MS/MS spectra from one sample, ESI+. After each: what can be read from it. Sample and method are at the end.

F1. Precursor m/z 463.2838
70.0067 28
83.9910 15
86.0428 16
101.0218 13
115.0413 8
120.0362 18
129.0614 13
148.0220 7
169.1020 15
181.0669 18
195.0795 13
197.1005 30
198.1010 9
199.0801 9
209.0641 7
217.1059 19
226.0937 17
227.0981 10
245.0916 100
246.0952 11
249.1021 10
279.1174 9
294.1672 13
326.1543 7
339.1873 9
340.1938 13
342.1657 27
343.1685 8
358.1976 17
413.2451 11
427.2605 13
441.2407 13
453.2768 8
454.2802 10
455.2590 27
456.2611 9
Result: Neutral losses: 2 H2O to 427.2605. Observed at 3.1 min.

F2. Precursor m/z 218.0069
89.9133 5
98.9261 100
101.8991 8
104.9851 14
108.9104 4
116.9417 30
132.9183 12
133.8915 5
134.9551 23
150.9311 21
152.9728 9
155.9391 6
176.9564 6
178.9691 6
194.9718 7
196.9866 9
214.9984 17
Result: Reads as inorganic or metal-containing ion. Estimated probability 0.80. Observed at 3.5 min.

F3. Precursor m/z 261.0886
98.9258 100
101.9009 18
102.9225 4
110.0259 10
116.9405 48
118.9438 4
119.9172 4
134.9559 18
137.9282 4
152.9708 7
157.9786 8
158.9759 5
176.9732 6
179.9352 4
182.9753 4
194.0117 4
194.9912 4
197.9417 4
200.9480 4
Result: Reads as inorganic or metal-containing ion. Estimated probability 0.80. Observed at 3.8 min.

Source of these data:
Source: Akkermansia muciniphila
MS platform: impact HD
Treatment: no supplement (control)
Strain: ATCC BAA-835
Medium: diluted BHI
Extract: 50% methanol-water
Time: 48 h
Setting: anaerobic
Data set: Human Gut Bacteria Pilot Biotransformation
